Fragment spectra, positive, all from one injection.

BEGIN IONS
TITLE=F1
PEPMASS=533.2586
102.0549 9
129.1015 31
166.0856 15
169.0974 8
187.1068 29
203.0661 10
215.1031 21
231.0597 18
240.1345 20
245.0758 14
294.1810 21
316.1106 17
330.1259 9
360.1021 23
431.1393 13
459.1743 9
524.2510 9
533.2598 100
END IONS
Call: By mass alone: 102.0549 C4H8NO2+. No formula scored well. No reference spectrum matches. Eluted at 3.6 min.

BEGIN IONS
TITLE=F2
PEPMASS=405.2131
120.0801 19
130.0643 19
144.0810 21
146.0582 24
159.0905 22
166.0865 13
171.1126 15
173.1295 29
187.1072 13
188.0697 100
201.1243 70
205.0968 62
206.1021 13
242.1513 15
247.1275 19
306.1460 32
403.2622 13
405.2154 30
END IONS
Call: Best ion formula, uncertain: C20H29N4O5+. Estimated probability 0.56. Eluted at 3.5 min.
Candidates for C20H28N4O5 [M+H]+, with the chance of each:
  0.15 CC(C)C(NC(=O)C(N)C(C)O)C(=O)NC(Cc1c[nH]c2ccccc12)C(=O)O
  0.08 CC(C)CC(NC(=O)C(N)CO)C(=O)NC(Cc1c[nH]c2ccccc12)C(=O)O
  0.07 CCC(C)C(NC(=O)C(N)CO)C(=O)NC(Cc1c[nH]c2ccccc12)C(=O)O
  0.70 not listed
Peak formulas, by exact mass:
  405.2154 C20H29N4O5+ (precursor)
  247.1275 C10H19N2O5+
  205.0968 C11H13N2O2+
  201.1243 C9H17N2O3+
  188.0697 C11H10NO2+
  187.1072 C8H15N2O3+
  173.1295 C8H17N2O2+
  171.1126 C8H15N2O2+
  166.0865 C9H12NO2+
  144.0810 C10H10N+
  130.0643 C9H8N+
  120.0801 C8H10N+

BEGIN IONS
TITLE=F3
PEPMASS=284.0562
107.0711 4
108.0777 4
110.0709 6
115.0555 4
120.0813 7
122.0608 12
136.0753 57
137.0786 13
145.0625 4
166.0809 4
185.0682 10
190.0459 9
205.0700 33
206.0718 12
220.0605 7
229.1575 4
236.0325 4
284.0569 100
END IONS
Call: [M+H]+ of C10H12F3NO3S; best candidate, uncertain: Cc1c(OCC(F)(F)F)ccnc1CS(C)(=O)=O. Likely class: Pyridines and derivatives. Estimated probability 0.52. Eluted at 3.6 min.
Candidates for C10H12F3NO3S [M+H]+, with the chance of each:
  0.52 Cc1c(OCC(F)(F)F)ccnc1CS(C)(=O)=O
  0.08 Cc1c(OCC(F)(F)F)ccnc1CS(=O)CO
  0.40 not listed
Peak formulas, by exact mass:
  284.0569 C10H13F3NO3S+ (precursor)
  205.0700 C9H10F3NO+•
  136.0753 C8H10NO+
  115.0555 C6H8FO+
  107.0711 C4H11O3+

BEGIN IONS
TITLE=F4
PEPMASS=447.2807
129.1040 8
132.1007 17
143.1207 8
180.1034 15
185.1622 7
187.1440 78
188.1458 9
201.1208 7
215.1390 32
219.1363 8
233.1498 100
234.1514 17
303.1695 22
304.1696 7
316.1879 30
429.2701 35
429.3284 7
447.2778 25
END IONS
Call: Best ion formula, uncertain: C20H39N4O7+. Estimated probability 0.54. Eluted at 3.6 min.
Peak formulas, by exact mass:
  447.2778 C20H39N4O7+ (precursor)
  429.2701 C20H37N4O6+ (loss of H2O)
  303.1695 C17H23N2O3+
  233.1498 C10H21N2O4+
  215.1390 C10H19N2O3+
  187.1440 C9H19N2O2+

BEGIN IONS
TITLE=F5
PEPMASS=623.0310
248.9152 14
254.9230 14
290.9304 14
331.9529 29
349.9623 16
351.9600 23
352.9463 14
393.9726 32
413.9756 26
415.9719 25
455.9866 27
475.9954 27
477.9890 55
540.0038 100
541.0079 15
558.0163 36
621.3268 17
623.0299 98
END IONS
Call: No formula scored well. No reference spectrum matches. Eluted at 3.7 min.

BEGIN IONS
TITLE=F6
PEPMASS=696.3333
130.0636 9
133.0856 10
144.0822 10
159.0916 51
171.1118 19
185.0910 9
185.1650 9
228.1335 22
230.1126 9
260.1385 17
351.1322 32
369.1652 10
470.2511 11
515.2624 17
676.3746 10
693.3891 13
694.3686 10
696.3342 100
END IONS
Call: Best ion formula, uncertain: C34H46N7O9+. Estimated probability 0.55. Eluted at 3.7 min.
Candidates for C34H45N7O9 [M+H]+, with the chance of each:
  0.21 CC(NC(=O)C(N)C(C)C)C(=O)NCC(=O)NC(C(=O)NC(Cc1c[nH]c2ccccc12)C(=O)NC(Cc1ccc(O)cc1)C(=O)O)C(C)O
  0.05 CC(C)C(NC(=O)C(Cc1ccc(O)cc1)NC(=O)C(Cc1c[nH]c2ccccc12)NC(=O)C(N)C(C)O)C(=O)NC(CCC(N)=O)C(=O)O
  0.74 not listed
Peak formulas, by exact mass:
  696.3342 C34H46N7O9+ (precursor)
  260.1385 C14H18N3O2+
  230.1126 C9H16N3O4+
  228.1335 C10H18N3O3+
  185.1650 C10H21N2O+
  185.0910 C8H13N2O3+
  171.1118 C8H15N2O2+
  159.0916 C10H11N2+

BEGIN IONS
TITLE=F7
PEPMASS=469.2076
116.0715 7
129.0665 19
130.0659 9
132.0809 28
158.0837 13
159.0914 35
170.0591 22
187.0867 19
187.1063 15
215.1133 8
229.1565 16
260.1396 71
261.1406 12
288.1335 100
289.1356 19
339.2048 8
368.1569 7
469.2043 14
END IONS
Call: Tentatively CC(O)C(N)C(=O)NC(Cc1c[nH]c2ccccc12)C(=O)NC(Cc1ccc(O)cc1)C(=O)O or a related isomer (C24H28N4O6, [M+H]+). Likely class: Polypeptides. Estimated probability 0.64. Eluted at 3.6 min.
Candidates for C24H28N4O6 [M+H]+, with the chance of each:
  0.64 CC(O)C(N)C(=O)NC(Cc1c[nH]c2ccccc12)C(=O)NC(Cc1ccc(O)cc1)C(=O)O
  0.36 not listed
Peak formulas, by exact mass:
  469.2043 C24H29N4O6+ (precursor)
  339.2048 C21H27N2O2+
  288.1335 C15H18N3O3+
  260.1396 C14H18N3O2+
  229.1565 C14H19N3+•
  215.1133 C8H15N4O3+
  187.0867 C11H11N2O+
  170.0591 C11H8NO+
  159.0914 C10H11N2+
  158.0837 C10H10N2+•
  132.0809 C9H10N+
  130.0659 C9H8N+
  129.0665 C5H9N2O2+
  116.0715 C5H10NO2+

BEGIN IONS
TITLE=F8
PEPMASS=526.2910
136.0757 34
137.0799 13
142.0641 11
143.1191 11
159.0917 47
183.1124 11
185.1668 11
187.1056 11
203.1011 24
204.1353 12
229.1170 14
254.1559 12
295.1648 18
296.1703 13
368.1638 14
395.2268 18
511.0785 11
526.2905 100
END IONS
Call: By mass alone: 159.0917 C10H11N2+. No formula scored well. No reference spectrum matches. Eluted at 3.6 min.

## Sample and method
Organism or sample type: Homo sapiens
Mass spectrometer: maXis
Study design: Fecal samples from people with cystic fibrosis were profiled by LC-MS for GNPS analysis.
Material: feces
Clinical group: cystic fibrosis
Title: CF Fecal study
